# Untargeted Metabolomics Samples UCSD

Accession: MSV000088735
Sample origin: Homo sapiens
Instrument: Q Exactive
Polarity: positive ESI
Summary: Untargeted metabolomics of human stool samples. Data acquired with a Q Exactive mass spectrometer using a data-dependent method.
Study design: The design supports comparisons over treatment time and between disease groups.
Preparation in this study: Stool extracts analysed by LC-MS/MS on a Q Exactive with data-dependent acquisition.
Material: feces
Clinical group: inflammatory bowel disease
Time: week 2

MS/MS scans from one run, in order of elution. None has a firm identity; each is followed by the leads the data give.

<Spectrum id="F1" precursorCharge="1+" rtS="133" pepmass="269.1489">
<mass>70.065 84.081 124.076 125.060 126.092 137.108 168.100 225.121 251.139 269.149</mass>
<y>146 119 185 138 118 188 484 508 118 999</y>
<label>"C4H8N+" "C5H10N+" "C7H10NO+" "C7H9O2+" "C7H12NO+" "C8H13N2+" "" "" "C13H19N2O3+ (loss of H2O)" "C13H21N2O4+ (precursor)"</label>
</Spectrum>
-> Best ion formula, uncertain: C13H21N2O4+. This scan alone may not settle the call.

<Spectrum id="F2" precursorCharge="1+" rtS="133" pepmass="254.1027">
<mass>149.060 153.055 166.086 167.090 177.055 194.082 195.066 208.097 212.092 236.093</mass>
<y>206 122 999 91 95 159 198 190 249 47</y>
<label>"C9H9O2+" "C8H9O3+" "C9H12NO2+ (loss of C3H4O3)" "" "C10H9O3+ (loss of C2H7NO2)" "C10H12NO3+ (loss of C2H4O2)" "C10H11O4+ (loss of C2H5NO)" "C11H14NO3+ (loss of CH2O2)" "C10H14NO4+ (loss of C2H2O)" "C12H14NO4+ (loss of H2O)"</label>
</Spectrum>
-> Tentatively N-Acetylvanilalanine, COc1cc(CC(NC(C)=O)C(=O)O)ccc1O or a related isomer (C12H15NO5, [M+H]+). Likely class: Carboxylic acids and derivatives.
Possible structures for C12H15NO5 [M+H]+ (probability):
- N-Acetylvanilalanine, COc1cc(CC(NC(C)=O)C(=O)O)ccc1O, p=23%
- other, p=77%

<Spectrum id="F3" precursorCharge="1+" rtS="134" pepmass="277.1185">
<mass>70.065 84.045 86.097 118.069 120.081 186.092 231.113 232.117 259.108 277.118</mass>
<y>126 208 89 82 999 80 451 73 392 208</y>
<label>"C4H8N+" "C4H6NO+" "C5H12N+" "" "C8H10N+" "C12H12NO+ (loss of C2H5NO3)" "C13H15N2O2+ (loss of CH2O2)" "" "C14H15N2O3+ (loss of H2O)" "C14H17N2O4+ (precursor)"</label>
</Spectrum>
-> Tentatively 3-(5-benzyl-3,6-dioxopiperazin-2-yl)propanoic acid, O=C(O)CCC1NC(=O)C(Cc2ccccc2)NC1=O or a related isomer (C14H16N2O4, [M+H]+).
Possible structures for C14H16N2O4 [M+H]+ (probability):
- 3-(5-benzyl-3,6-dioxopiperazin-2-yl)propanoic acid, O=C(O)CCC1NC(=O)C(Cc2ccccc2)NC1=O, p=65%
- other, p=35%

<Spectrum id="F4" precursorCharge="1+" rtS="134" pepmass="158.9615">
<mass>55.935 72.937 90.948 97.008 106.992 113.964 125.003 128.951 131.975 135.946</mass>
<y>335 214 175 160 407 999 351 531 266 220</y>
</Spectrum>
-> Reads as inorganic or metal-containing ion.

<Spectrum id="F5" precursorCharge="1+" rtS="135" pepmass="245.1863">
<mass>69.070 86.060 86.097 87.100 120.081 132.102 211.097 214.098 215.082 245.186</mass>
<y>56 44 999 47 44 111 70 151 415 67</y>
<label>"C5H9+" "C4H8NO+" "C5H12N+" "" "C8H10N+" "C6H14NO2+" "" "" "" "C12H25N2O3+ (precursor)"</label>
</Spectrum>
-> Likely formula C12H24N2O3 ([M+H]+, ion C12H25N2O3+). Likely class: Carboxylic acids and derivatives.
Possible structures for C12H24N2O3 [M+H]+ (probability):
- H-Leu-Ile-OH, CCC(C)C(NC(=O)C(N)CC(C)C)C(=O)O, p=7%
- Isoleucylisoleucine, CCC(C)C(N)C(=O)NC(C(=O)O)C(C)CC, p=7%
- Leucylleucine, CC(C)CC(N)C(=O)NC(CC(C)C)C(=O)O, p=4%
- H-Ile-Leu-OH, CCC(C)C(N)C(=O)NC(CC(C)C)C(=O)O, p=4%
- other, p=78%

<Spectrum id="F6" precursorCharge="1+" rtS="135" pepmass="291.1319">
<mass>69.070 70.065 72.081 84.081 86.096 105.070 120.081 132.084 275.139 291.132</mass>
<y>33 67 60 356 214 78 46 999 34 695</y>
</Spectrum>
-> Best ion formula, uncertain: C13H20N2NaO4+. Another ion of the same compound would help confirm this.

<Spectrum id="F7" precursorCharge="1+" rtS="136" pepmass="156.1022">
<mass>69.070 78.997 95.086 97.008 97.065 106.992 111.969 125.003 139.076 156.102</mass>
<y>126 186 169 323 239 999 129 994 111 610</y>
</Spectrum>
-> Composition C8H14NO2+; not identified further. Much of the strong signal is not assigned to this ion.

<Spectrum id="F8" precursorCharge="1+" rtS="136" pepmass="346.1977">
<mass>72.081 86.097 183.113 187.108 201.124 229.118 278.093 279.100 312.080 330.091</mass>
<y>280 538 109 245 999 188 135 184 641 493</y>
<label>"C4H10N+" "C5H12N+" "C9H15N2O2+" "C8H15N2O3+" "C9H17N2O3+" "C10H17N2O4+" "" "" "" ""</label>
</Spectrum>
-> Tentatively Asp-Leu-Val, CC(C)CC(NC(=O)C(N)CC(=O)O)C(=O)NC(C(=O)O)C(C)C or a related isomer (C15H27N3O6, [M+H]+).
Possible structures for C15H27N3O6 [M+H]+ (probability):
- Asp-Leu-Val, CC(C)CC(NC(=O)C(N)CC(=O)O)C(=O)NC(C(=O)O)C(C)C, p=8%
- Asp-Ile-Val, CCC(C)C(NC(=O)C(N)CC(=O)O)C(=O)NC(C(=O)O)C(C)C, p=7%
- other, p=85%

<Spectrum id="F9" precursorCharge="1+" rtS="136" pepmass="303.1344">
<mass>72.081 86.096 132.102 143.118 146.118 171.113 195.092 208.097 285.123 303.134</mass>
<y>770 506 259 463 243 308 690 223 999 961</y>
<label>"C4H10N+" "C5H12N+" "C6H14NO2+" "" "" "C8H15N2O2+" "C13H11N2+" "C11H14NO3+ (loss of C5H5NO)" "C16H17N2O3+ (loss of H2O)" "C16H19N2O4+ (precursor)"</label>
</Spectrum>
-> [M+H]+ of C16H18N2O4; best candidate, uncertain: Aspergillspin B, OCC(O)C(O)CC(O)c1nccc2c1[nH]c1ccccc12. This scan alone may not settle the call.
Possible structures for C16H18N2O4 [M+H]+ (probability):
- Aspergillspin B, OCC(O)C(O)CC(O)c1nccc2c1[nH]c1ccccc12, p=56%
- other, p=44%

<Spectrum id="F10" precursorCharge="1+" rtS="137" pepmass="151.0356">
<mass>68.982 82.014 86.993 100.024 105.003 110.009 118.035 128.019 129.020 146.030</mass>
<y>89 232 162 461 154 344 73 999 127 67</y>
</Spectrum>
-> Reads as magnesium adduct ion (MgC5H7N2O2+).

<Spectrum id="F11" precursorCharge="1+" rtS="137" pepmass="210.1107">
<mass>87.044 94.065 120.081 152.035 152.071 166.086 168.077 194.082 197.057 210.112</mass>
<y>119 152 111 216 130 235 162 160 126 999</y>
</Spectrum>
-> By mass alone: 168.077 C7H10N3O2+, 152.071 C8H10NO2+, 120.081 C8H10N+, 94.065 C6H8N+, 87.044 C4H7O2+.

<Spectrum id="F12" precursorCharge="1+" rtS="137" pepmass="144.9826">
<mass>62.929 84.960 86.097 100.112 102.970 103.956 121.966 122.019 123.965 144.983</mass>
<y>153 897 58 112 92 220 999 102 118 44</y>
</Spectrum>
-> Reads as inorganic or metal-containing ion.

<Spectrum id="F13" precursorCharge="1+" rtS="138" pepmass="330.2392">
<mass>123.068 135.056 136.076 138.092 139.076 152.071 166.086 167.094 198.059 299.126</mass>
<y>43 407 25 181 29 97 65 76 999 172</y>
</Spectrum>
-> Composition C16H32N3O4+; not identified further. This scan alone may not settle the call. Much of the strong signal is not assigned to this ion.

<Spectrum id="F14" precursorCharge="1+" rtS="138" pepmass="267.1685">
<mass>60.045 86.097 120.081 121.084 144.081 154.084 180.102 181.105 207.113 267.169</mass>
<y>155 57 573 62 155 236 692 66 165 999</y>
<label>"C2H6NO+" "C5H12N+" "C8H10N+" "" "C10H10N+" "C6H13NNaO2+" "C10H14NO2+ (loss of C2H10NNaO)" "" "" "C12H24N2NaO3+ (precursor)"</label>
</Spectrum>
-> Likely formula C12H24N2O3 ([M+Na]+, ion C12H24N2NaO3+). Likely class: Carboxylic acids and derivatives.
Possible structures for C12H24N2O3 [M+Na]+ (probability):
- Leucylleucine, CC(C)CC(N)C(=O)NC(CC(C)C)C(=O)O, p=14%
- H-Ile-Leu-OH, CCC(C)C(N)C(=O)NC(CC(C)C)C(=O)O, p=10%
- Isoleucylisoleucine, CCC(C)C(N)C(=O)NC(C(=O)O)C(C)CC, p=6%
- H-Leu-Ile-OH, CCC(C)C(NC(=O)C(N)CC(C)C)C(=O)O, p=3%
- other, p=67%

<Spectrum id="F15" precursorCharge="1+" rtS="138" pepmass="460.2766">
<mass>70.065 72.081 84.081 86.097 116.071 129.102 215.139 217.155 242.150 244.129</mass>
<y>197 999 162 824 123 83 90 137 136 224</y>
<label>"C4H8N+" "C4H10N+" "C5H10N+" "C5H12N+" "C5H10NO2+" "C6H13N2O+" "C10H19N2O3+" "C10H21N2O3+" "C11H20N3O3+" "C10H18N3O4+"</label>
</Spectrum>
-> Likely formula C20H37N5O7 ([M+H]+, ion C20H38N5O7+). This scan alone may not settle the call.

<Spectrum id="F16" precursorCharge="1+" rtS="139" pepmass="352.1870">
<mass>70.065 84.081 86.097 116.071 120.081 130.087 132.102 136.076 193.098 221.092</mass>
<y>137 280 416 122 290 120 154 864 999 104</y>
<label>"C4H8N+" "C5H10N+" "C5H12N+" "C5H10NO2+" "C8H10N+" "C6H12NO2+" "C6H14NO2+" "C8H10NO+" "C10H13N2O2+" "C11H13N2O3+"</label>
</Spectrum>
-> Tentatively Gly-Tyr-Ile, CCC(C)C(NC(=O)C(Cc1ccc(O)cc1)NC(=O)CN)C(=O)O or a related isomer (C17H25N3O5, [M+H]+).
Possible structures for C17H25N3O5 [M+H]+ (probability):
- Gly-Tyr-Leu, CC(C)CC(NC(=O)C(Cc1ccc(O)cc1)NC(=O)CN)C(=O)O, p=23%
- Gly-Tyr-Ile, CCC(C)C(NC(=O)C(Cc1ccc(O)cc1)NC(=O)CN)C(=O)O, p=17%
- other, p=60%

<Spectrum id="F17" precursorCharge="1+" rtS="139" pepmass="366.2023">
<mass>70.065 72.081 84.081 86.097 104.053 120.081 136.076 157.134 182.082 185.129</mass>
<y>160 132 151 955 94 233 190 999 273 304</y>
<label>"C4H8N+" "C4H10N+" "C5H10N+" "C5H12N+" "" "C8H10N+" "C8H10NO+" "C8H17N2O+" "C9H12NO3+" "C9H17N2O2+"</label>
</Spectrum>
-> Tentatively Ala-Ile-Tyr, CCC(C)C(NC(=O)C(C)N)C(=O)NC(Cc1ccc(O)cc1)C(=O)O or a related isomer (C18H27N3O5, [M+H]+).
Possible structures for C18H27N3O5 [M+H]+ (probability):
- Ile-Ala-Tyr, CCC(C)C(N)C(=O)NC(C)C(=O)NC(Cc1ccc(O)cc1)C(=O)O, p=17%
- Ala-Ile-Tyr, CCC(C)C(NC(=O)C(C)N)C(=O)NC(Cc1ccc(O)cc1)C(=O)O, p=10%
- Leu-Ala-Tyr, CC(C)CC(N)C(=O)NC(C)C(=O)NC(Cc1ccc(O)cc1)C(=O)O, p=6%
- other, p=67%

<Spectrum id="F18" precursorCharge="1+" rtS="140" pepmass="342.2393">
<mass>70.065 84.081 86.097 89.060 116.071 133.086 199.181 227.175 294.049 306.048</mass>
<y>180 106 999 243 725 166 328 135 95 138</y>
<label>"C4H8N+" "C5H10N+" "C5H12N+" "" "C5H10NO2+" "" "C11H23N2O+" "C12H23N2O2+" "" ""</label>
</Spectrum>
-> Tentatively Leu-Ile-Pro, CCC(C)C(NC(=O)C(N)CC(C)C)C(=O)N1CCCC1C(=O)O or a related isomer (C17H31N3O4, [M+H]+).
Possible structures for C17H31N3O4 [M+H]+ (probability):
- Ile-Ile-Pro, CCC(C)C(N)C(=O)NC(C(=O)N1CCCC1C(=O)O)C(C)CC, p=6%
- Ile-Leu-Pro, CCC(C)C(N)C(=O)NC(CC(C)C)C(=O)N1CCCC1C(=O)O, p=3%
- Leu-Ile-Pro, CCC(C)C(NC(=O)C(N)CC(C)C)C(=O)N1CCCC1C(=O)O, p=3%
- other, p=88%

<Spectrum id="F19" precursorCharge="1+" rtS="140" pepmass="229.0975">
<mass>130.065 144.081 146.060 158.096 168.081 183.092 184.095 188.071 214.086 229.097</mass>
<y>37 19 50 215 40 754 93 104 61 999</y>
<label>"C9H8N+ (loss of C4H5NO2)" "" "C9H8NO+ (loss of C4H5NO)" "C11H12N+ (loss of C2HNO2)" "C12H10N+ (loss of CH3NO2)" "C12H11N2+ (loss of CH2O2)" "" "C11H10NO2+ (loss of C2H3N)" "" "C13H13N2O2+ (precursor)"</label>
</Spectrum>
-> [M+H]+ of C13H12N2O2; best candidate, uncertain: CC1=NC(C(=O)O)Cc2c1[nH]c1ccccc21.
Possible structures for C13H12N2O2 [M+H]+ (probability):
- CC1=NC(C(=O)O)Cc2c1[nH]c1ccccc21, p=56%
- other, p=44%

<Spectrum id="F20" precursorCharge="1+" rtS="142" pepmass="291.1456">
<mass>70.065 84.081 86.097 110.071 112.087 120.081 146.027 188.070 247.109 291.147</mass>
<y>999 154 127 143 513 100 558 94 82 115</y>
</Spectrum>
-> By mass alone: 120.081 C8H10N+, 112.087 C5H10N3+, 110.071 C5H8N3+, 86.097 C5H12N+, 84.081 C5H10N+, 70.065 C4H8N+.

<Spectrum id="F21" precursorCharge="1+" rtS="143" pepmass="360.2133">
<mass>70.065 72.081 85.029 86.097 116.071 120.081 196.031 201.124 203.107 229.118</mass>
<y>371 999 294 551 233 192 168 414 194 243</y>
<label>"C4H8N+" "C4H10N+" "C4H5O2+" "C5H12N+" "C5H10NO2+" "C8H10N+" "" "C9H17N2O3+" "C13H15O2+" "C10H17N2O4+"</label>
</Spectrum>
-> Likely formula C16H29N3O6 ([M+H]+, ion C16H30N3O6+). This scan alone may not settle the call.
Possible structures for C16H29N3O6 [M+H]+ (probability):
- Glu-Ile-Val, CCC(C)C(NC(=O)C(N)CCC(=O)O)C(=O)NC(C(=O)O)C(C)C, p=28%
- Glu-Leu-Val, CC(C)CC(NC(=O)C(N)CCC(=O)O)C(=O)NC(C(=O)O)C(C)C, p=7%
- other, p=65%

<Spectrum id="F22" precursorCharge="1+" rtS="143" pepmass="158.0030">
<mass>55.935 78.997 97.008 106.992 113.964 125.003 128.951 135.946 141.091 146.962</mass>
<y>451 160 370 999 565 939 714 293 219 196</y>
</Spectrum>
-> Reads as iron adduct ion (FeC5H10O2+). This scan alone may not settle the call.

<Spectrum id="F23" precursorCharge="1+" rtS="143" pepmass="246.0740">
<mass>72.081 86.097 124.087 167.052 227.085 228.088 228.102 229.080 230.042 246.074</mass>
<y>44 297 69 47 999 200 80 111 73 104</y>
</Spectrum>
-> Composition C11H13NNaO4+; not identified further. Another ion of the same compound would help confirm this. Much of the strong signal is not assigned to this ion.

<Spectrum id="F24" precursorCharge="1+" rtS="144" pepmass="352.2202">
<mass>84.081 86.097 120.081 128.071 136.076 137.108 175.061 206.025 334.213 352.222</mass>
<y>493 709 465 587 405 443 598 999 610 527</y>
<label>"C5H10N+" "C5H12N+" "C8H10N+" "C6H10NO2+" "C8H10NO+" "C8H13N2+" "" "" "" "C16H31N3NaO4+ (precursor)"</label>
</Spectrum>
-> Likely formula C16H31N3O4 ([M+Na]+, ion C16H31N3NaO4+). This scan alone may not settle the call.

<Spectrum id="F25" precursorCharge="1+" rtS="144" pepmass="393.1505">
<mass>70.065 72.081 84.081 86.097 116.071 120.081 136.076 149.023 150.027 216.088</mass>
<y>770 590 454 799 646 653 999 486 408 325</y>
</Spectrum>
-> Candidate ion formulas, none certain: C15H25N2O10+, score 0.88. If right, neutral C15H24N2O10, [M+H]+. If C15H25N2O10+: fragments: 216.088 C9H14NO5+, 149.023 C8H5O3+, 136.076 C8H10NO+, 120.081 C8H10N+, 116.071 C5H10NO2+, 86.097 C5H12N+, 84.081 C5H10N+, 72.081 C4H10N+, 70.065 C4H8N+.

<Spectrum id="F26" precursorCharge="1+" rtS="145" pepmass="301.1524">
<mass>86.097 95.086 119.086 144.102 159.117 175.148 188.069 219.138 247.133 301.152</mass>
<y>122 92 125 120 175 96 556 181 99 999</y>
<label>"C5H12N+" "C7H11+" "C9H11+" "C7H14NO2+" "C12H15+" "C13H19+" "C9H11NNaO2+" "C14H19O2+ (loss of CH3N2NaO)" "C15H19O3+ (loss of H3N2Na)" "C15H22N2NaO3+ (precursor)"</label>
</Spectrum>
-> Likely formula C15H22N2O3 ([M+Na]+, ion C15H22N2NaO3+). Likely class: Carboxylic acids and derivatives.

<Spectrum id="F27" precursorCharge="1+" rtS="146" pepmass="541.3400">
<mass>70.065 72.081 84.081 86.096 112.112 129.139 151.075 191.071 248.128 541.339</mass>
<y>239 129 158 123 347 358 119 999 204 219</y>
<label>"C4H8N+" "C4H10N+" "C5H10N+" "C5H12N+" "C7H14N+" "C7H17N2+" "C9H11O2+" "C11H11O3+" "C14H18NO3+" "C30H45N4O5+ (precursor)"</label>
</Spectrum>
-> Likely formula C30H44N4O5 ([M+H]+, ion C30H45N4O5+).

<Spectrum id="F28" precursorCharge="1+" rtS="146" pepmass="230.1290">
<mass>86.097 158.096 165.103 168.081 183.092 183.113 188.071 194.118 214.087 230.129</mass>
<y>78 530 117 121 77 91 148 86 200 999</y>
<label>"C5H12N+" "C11H12N+ (loss of C2H4N2O)" "C9H13N2O+ (loss of C4H3N)" "C12H10N+ (loss of CH6N2O)" "C12H11N2+ (loss of CH5NO)" "" "" "" "" "C13H16N3O+ (precursor)"</label>
</Spectrum>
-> Best ion formula, uncertain: C13H16N3O+.

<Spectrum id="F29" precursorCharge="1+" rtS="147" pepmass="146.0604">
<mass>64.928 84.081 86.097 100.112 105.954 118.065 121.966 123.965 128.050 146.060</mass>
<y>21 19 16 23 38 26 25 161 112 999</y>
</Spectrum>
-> Best ion formula, uncertain: C9H8NO+.

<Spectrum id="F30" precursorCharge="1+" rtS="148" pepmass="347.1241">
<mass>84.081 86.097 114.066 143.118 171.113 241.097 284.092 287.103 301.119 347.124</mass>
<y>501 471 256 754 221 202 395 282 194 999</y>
<label>"C5H10N+" "C5H12N+" "" "" "" "C14H13N2O2+" "C16H14NO4+ (loss of CH5NO2)" "C15H15N2O4+ (loss of C2H4O2)" "C16H17N2O4+ (loss of CH2O2)" "C17H19N2O6+ (precursor)"</label>
</Spectrum>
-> Likely formula C17H18N2O6 ([M+H]+, ion C17H19N2O6+).
